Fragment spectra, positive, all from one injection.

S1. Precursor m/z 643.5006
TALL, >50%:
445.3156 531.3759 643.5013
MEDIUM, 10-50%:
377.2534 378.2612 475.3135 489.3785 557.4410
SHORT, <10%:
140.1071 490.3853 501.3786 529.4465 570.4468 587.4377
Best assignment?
Low-mass fragments fit 140.1071 C8H14NO+. Retention time: 1274 s.

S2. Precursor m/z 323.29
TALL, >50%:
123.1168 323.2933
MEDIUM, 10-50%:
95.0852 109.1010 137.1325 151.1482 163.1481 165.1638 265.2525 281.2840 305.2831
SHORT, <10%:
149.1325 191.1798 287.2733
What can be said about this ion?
Low-mass fragments fit 123.1168 C9H15+, 109.1010 C8H13+, 95.0852 C7H11+. Retention time: 1275 s.

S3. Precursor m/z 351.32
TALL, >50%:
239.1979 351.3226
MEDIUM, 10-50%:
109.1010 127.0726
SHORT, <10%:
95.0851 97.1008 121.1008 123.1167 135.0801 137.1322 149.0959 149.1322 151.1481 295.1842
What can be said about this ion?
Low-mass fragments fit 151.1481 C11H19+, 149.1322 C11H17+, 123.1167 C9H15+, 109.1010 C8H13+, 95.0851 C7H11+. Retention time: 1277 s.

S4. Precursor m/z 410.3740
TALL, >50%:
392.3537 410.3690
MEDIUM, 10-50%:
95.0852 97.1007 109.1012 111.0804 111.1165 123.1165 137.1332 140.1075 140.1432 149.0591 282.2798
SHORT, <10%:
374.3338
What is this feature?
Low-mass fragments fit 140.1432 C9H18N+, 140.1075 C8H14NO+, 137.1332 C10H17+, 123.1165 C9H15+, 111.1165 C8H15+, 111.0804 C7H11O+, 109.1012 C8H13+, 97.1007 C7H13+, 95.0852 C7H11+. Retention time: 1280 s.

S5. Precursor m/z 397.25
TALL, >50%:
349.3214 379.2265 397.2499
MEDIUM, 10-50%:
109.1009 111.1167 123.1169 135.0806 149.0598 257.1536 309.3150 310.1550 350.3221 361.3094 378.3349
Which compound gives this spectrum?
Low-mass fragments fit 135.0806 C9H11O+, 123.1169 C9H15+, 111.1167 C8H15+, 109.1009 C8H13+. Retention time: 1283 s.

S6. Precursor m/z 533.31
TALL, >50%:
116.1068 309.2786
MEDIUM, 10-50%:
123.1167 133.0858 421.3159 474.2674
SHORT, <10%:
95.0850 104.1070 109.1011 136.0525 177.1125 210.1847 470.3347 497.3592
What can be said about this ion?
Low-mass fragments fit 133.0858 C6H13O3+, 123.1167 C9H15+, 109.1011 C8H13+, 104.1070 C5H14NO+, 95.0850 C7H11+. Retention time: 1284 s.

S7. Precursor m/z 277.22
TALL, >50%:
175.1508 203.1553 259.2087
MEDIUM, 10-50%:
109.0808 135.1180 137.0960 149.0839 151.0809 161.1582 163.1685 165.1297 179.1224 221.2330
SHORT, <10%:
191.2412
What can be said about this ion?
No annotation. Retention time: 1310 s.

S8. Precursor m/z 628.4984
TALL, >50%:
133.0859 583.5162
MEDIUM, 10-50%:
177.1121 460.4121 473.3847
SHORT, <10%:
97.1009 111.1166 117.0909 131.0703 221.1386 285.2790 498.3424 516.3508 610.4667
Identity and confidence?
Low-mass fragments fit 133.0859 C6H13O3+, 117.0909 C6H13O2+. Retention time: 1370 s.

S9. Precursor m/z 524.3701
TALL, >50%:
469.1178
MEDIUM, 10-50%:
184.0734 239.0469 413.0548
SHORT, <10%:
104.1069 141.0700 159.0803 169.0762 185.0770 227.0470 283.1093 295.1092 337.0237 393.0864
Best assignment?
Low-mass fragments fit 141.0700 C11H9+, 104.1069 C5H14NO+. Retention time: 1380 s.

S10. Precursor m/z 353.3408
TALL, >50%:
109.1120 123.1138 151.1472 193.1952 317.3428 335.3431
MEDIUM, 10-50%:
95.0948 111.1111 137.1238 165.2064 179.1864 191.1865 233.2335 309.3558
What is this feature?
Low-mass fragments fit 151.1472 C11H19+. Retention time: 1390 s.

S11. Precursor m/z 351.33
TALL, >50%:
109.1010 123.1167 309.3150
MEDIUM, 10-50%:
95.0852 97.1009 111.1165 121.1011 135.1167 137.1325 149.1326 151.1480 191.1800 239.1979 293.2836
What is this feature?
Low-mass fragments fit 151.1480 C11H19+, 149.1326 C11H17+, 137.1325 C10H17+, 135.1167 C10H15+, 123.1167 C9H15+, 121.1011 C9H13+, 111.1165 C8H15+, 109.1010 C8H13+, 97.1009 C7H13+, 95.0852 C7H11+. Retention time: 1405 s.

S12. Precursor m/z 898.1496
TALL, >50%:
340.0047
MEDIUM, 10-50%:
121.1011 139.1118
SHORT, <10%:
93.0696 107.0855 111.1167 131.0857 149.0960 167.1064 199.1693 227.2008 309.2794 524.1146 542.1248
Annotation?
Low-mass fragments fit 139.1118 C9H15O+, 121.1011 C9H13+. Retention time: 1409 s.

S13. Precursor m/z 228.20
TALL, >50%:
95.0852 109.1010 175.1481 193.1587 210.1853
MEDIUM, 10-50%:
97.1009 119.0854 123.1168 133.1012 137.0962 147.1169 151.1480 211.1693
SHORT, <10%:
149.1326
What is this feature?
Unknown. Retention time: 1429 s.

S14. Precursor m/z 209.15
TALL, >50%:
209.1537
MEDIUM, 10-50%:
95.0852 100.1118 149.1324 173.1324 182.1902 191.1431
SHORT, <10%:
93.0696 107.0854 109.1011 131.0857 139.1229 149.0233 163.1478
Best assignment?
Low-mass fragments fit 100.1118 C6H14N+. Retention time: 1441 s.

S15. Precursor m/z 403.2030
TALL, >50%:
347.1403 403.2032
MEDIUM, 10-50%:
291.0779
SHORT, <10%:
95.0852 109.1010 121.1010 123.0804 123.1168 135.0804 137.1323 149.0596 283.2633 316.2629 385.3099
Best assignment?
No confident match or formula. Retention time: 1450 s.

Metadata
Organism or sample type: Homo sapiens
Instrument: LTQ Orbitrap Velos
Method: lipidomics, positive mode, HSS T3 column, LTQ Orbitrap Velos
Extract: MPLEx chloroform phase (lipids)
Time: 48 h
Treatment: icMERS-CoV infection
Material: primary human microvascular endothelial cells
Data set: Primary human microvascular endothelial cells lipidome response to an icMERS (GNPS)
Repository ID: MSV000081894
